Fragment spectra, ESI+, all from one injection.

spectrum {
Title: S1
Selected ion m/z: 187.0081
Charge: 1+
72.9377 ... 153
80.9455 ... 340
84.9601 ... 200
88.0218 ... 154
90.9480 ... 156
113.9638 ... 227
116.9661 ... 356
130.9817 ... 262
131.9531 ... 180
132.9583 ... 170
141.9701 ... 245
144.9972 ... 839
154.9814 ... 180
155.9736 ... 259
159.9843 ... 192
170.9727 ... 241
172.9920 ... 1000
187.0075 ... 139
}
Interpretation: Likely inorganic or metal-containing ion. Confidence 0.80. tR 8.3 min.

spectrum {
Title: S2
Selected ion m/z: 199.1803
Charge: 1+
55.0550 ... 105 "C4H7+"
57.0705 ... 142 "C4H9+"
69.0705 ... 215 "C5H9+"
74.0969 ... 1000 "C4H12N+"
83.0859 ... 155 "C6H11+"
84.9601 ... 144
95.0855 ... 109 "C7H11+"
100.0759 ... 317 "C5H10NO+ (C6H13N lost)"
111.1169 ... 123 "C8H15+ (C3H8N2O lost)"
137.9639 ... 131
144.9972 ... 199
153.9589 ... 156
155.9744 ... 542
156.9824 ... 159
159.0129 ... 107
177.9560 ... 445
187.0071 ... 116
199.1806 ... 263 "C11H23N2O+ (precursor)"
}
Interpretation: Best ion formula, uncertain: C11H23N2O+. The call may need more than this one scan. Confidence 0.81. tR 8.4 min.
Ranked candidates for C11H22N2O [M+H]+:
  0.23 3-cyclohexyl-1,1-diethylurea, CCN(CC)C(=O)NC1CCCCC1
  0.77 not listed

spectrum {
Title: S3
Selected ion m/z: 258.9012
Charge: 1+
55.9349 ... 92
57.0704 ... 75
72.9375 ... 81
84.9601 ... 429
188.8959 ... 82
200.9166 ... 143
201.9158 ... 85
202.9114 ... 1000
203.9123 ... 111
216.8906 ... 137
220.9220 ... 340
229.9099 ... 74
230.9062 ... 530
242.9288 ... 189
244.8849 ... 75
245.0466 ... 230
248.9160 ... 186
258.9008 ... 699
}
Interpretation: Likely inorganic or metal-containing ion. Confidence 0.80. tR 8.4 min.

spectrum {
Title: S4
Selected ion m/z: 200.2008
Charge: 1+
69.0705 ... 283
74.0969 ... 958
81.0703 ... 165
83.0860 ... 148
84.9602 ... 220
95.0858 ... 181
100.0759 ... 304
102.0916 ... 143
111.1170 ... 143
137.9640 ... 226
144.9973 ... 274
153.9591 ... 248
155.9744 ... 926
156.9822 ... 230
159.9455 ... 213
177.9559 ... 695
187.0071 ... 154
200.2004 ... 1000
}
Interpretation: Composition C12H26NO+; not identified further. tR 8.3 min.

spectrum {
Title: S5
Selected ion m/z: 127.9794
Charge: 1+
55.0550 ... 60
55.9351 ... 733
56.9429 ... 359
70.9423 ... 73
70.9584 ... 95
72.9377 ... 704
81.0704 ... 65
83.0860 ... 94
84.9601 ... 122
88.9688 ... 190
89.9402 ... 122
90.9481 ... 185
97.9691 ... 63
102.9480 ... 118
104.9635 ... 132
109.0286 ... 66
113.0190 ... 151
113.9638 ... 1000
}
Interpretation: Likely iron adduct ion: FeC3H6NO+. Confidence 0.97. tR 8.2 min.

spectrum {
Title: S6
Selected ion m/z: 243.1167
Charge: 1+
62.0607 ... 38
81.0703 ... 39
84.9601 ... 97
95.0860 ... 39
102.0916 ... 213
123.1167 ... 82
165.0696 ... 625 "C13H9+ (C6H6 lost)"
166.0730 ... 91
183.9112 ... 38
200.9184 ... 54
214.9344 ... 44
216.8905 ... 43
216.9132 ... 39
228.0930 ... 105 "C18H12+•"
229.0744 ... 38
229.9277 ... 58
234.9235 ... 44
243.1164 ... 1000 "C19H15+ (precursor)"
}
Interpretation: Tentatively Triphenylmethanol, OC(c1ccccc1)(c1ccccc1)c1ccccc1 (C19H16O, [M+H-H2O]+). Confidence 0.56. tR 8.3 min.
Ranked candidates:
  0.56 Triphenylmethanol, OC(c1ccccc1)(c1ccccc1)c1ccccc1 as [M+H-H2O]+
  0.03 9-phenyl-9H-fluorene, c1ccc(C2c3ccccc3-c3ccccc32)cc1 as [M+H]+
  0.41 not listed

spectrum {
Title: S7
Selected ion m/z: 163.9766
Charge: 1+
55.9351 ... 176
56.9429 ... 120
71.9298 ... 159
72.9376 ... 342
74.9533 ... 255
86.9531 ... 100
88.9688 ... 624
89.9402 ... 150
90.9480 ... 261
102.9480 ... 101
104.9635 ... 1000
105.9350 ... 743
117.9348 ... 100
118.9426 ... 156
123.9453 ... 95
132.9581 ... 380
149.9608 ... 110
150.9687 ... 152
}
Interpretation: Likely inorganic or metal-containing ion. Confidence 0.80. tR 8.0 min.

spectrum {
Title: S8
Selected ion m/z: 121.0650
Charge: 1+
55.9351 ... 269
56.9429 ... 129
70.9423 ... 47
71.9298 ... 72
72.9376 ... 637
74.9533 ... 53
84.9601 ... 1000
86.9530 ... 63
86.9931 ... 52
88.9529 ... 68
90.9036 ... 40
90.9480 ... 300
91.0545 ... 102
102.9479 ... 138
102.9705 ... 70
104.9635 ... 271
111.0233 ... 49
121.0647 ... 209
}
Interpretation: Best ion formula, uncertain: C8H9O+. The call may need more than this one scan. Much of the strong signal is not assigned to this ion. tR 8.1 min.

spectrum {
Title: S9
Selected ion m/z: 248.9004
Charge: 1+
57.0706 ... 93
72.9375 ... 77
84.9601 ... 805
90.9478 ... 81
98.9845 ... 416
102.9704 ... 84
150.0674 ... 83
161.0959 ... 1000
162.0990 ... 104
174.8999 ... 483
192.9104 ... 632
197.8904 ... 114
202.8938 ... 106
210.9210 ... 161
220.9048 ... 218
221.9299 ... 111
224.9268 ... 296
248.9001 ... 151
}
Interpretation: Likely inorganic or metal-containing ion. Confidence 0.80. tR 8.3 min.

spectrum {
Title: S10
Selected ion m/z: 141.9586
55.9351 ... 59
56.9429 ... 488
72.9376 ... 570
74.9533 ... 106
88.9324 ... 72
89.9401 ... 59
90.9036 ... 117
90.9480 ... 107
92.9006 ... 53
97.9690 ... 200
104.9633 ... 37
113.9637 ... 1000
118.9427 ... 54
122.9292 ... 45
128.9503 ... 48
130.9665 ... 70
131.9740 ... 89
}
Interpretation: Likely inorganic or metal-containing ion. Confidence 0.80. tR 8.4 min.

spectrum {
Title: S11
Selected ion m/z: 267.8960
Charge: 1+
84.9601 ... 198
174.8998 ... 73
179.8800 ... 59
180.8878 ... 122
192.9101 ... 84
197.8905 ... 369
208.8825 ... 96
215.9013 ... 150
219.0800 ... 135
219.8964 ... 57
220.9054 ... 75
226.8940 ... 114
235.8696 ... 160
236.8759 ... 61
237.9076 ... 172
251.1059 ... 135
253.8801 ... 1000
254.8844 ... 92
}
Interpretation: Likely inorganic or metal-containing ion. Confidence 0.80. tR 8.1 min.

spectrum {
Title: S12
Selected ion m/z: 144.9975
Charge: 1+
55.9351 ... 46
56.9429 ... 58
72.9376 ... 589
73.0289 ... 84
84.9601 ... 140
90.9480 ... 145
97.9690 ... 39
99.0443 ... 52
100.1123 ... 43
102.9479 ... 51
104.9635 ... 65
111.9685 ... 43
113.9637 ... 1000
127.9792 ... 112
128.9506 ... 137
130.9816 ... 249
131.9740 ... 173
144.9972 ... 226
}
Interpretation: Likely inorganic or metal-containing ion. Confidence 0.80. tR 8.3 min.

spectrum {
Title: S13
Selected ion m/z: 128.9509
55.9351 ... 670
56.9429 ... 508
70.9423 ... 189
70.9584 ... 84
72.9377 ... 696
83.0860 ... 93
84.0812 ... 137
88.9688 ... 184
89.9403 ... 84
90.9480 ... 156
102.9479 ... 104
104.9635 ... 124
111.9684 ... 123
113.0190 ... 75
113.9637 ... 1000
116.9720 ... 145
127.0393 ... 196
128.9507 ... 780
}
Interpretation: Likely inorganic or metal-containing ion. Confidence 0.80. tR 8.4 min.

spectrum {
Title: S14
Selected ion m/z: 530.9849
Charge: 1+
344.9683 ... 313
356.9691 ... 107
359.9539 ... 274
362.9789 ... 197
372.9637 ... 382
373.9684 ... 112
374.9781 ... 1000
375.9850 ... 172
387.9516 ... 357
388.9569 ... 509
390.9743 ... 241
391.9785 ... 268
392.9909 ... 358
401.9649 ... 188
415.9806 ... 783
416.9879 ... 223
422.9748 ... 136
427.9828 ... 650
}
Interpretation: Likely inorganic or metal-containing ion. Confidence 0.80. tR 8.2 min.

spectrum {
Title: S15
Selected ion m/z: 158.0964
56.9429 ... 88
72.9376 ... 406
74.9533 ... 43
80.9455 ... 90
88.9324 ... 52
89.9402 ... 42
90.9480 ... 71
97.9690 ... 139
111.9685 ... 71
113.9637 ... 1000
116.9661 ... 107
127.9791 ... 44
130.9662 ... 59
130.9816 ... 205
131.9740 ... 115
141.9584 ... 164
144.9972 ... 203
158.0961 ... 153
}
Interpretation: Likely inorganic or metal-containing ion. Confidence 0.80. tR 8.0 min.

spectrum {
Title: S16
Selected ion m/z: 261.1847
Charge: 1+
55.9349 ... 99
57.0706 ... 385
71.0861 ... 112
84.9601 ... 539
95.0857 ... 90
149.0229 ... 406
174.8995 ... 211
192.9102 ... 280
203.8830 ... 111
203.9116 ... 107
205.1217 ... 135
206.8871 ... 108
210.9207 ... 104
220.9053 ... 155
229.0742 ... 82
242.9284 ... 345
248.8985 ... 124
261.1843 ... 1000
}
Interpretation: Neutral losses: C4H8 to 205.1217. Fragments with one fitting formula: 95.0857 C7H11+, 71.0861 C5H11+. tR 8.4 min.

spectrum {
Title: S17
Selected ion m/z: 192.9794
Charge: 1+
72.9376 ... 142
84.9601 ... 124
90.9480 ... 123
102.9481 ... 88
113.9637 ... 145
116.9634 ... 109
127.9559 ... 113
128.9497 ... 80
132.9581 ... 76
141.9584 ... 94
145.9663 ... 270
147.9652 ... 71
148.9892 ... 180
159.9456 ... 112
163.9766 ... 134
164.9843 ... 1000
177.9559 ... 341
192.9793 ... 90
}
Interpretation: Likely inorganic or metal-containing ion. Confidence 0.80. tR 8.4 min.

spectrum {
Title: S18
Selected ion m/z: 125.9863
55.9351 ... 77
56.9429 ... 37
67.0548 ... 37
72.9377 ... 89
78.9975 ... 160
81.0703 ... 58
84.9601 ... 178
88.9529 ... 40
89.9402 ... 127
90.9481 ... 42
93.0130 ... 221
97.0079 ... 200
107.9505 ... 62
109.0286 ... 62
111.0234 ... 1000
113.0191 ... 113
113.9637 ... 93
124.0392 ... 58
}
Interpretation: Likely calcium adduct ion: CaC3H4NO2+. Confidence 0.60. tR 8.1 min.

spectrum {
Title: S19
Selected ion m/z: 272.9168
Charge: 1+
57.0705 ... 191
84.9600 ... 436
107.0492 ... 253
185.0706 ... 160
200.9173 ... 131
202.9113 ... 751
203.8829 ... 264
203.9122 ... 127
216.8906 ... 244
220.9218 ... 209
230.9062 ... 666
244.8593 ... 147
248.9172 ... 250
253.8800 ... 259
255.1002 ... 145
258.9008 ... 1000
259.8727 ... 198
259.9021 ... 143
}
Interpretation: Likely inorganic or metal-containing ion. Confidence 0.80. tR 8.4 min.

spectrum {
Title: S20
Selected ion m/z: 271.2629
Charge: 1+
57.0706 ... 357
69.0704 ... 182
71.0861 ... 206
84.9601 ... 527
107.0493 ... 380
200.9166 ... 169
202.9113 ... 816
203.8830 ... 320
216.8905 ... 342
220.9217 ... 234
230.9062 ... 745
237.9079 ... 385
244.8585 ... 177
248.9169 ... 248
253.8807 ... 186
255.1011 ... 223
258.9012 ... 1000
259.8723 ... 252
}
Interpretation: C17H35O2+; most likely C17H34O2 as [M+H]+. No structure assigned. Much of the strong signal is not assigned to this ion. tR 8.3 min.

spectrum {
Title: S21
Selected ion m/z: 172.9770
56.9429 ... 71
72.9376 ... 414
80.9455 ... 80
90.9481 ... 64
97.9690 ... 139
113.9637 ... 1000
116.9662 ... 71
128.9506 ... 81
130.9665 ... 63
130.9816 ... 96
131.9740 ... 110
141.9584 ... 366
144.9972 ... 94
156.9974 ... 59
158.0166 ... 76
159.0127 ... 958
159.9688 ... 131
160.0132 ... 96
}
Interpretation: Likely inorganic or metal-containing ion. Confidence 0.80. tR 8.4 min.

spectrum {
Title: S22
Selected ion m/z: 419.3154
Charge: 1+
57.0706 ... 475 "C4H9+"
71.0861 ... 1000 "C5H11+"
85.1016 ... 434 "C6H13+"
149.0234 ... 719 "C8H5O3+"
208.8826 ... 84
226.8928 ... 62
233.8927 ... 62
258.9023 ... 60
264.8726 ... 85
271.9097 ... 86
309.9476 ... 59
310.1340 ... 60
344.8085 ... 113
344.9686 ... 61
346.1894 ... 60
362.8200 ... 68
373.9708 ... 64
375.9859 ... 61
}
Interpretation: [M+H]+ of C26H42O4; a weak lead is Diisononyl phthalate, CC(C)CCCCCCOC(=O)c1ccccc1C(=O)OCCCCCCC(C)C or something close to it. A better scan would help confirm this. Confidence 0.54. tR 8.0 min.
Ranked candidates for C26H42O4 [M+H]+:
  0.54 Diisononyl phthalate, CC(C)CCCCCCOC(=O)c1ccccc1C(=O)OCCCCCCC(C)C
  0.05 Bis(3,5,5-trimethylhexyl) phthalate, CC(CCOC(=O)c1ccccc1C(=O)OCCC(C)CC(C)(C)C)CC(C)(C)C
  0.03 bis(2,4-dimethylheptyl) benzene-1,2-dicarboxylate, CCCC(C)CC(C)COC(=O)c1ccccc1C(=O)OCC(C)CC(C)CCC
  0.38 not listed

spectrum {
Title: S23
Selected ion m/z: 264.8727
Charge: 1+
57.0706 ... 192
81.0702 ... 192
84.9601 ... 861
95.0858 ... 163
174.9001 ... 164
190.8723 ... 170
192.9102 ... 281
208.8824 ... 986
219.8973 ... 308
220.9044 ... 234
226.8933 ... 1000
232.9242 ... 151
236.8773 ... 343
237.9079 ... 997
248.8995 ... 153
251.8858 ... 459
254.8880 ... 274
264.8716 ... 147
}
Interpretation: Likely inorganic or metal-containing ion. Confidence 0.80. tR 8.3 min.

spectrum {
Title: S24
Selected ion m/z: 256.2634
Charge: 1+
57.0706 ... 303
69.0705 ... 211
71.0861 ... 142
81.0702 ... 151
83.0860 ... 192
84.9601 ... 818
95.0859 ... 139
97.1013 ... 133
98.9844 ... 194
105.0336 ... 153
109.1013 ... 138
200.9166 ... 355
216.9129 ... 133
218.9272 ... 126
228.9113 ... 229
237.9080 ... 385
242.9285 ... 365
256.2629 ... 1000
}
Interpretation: Best ion formula, uncertain: C16H34NO+. Much of the strong signal is not assigned to this ion. tR 8.3 min.

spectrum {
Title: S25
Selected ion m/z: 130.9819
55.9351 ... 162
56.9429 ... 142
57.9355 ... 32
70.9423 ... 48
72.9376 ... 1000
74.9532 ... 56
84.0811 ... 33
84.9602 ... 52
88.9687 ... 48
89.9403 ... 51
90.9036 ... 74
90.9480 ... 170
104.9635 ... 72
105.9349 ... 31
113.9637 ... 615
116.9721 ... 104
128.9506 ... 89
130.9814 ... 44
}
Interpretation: Likely inorganic or metal-containing ion. Confidence 0.80. tR 8.3 min.

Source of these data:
Sample origin: Nelumbo nucifera
Acquired on: Q Exactive
Study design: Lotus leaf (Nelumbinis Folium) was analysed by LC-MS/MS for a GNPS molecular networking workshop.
Sample metadata: method: Q Exactive; material: leaf
Title: Workshop molecular network
Keywords: Lotus leaf (Nelumbinis Folium), GNPS
Accession: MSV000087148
